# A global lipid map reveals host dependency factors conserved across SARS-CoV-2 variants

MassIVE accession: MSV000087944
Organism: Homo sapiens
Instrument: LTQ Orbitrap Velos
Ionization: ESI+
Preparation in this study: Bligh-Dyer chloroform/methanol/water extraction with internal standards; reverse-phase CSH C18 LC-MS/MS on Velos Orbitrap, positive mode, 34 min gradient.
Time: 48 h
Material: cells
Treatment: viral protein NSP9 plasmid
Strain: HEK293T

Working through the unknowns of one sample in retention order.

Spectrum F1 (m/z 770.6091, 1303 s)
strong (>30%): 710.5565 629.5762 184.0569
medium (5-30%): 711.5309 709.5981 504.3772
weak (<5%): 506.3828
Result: Best ion formula, uncertain: C44H85NO7P+. This scan alone may not settle the call.

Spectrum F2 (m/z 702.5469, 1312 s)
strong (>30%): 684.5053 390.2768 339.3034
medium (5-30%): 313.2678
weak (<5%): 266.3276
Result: Ion formula C39H77NO7P+; adduct and structure open. This scan alone may not settle the call.

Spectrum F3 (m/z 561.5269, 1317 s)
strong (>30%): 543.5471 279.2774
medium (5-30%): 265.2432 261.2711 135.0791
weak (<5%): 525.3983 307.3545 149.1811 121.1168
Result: Best ion formula, uncertain: C37H69O3+. This scan alone may not settle the call. Some main peaks are unassigned, so the spectrum may be mixed.
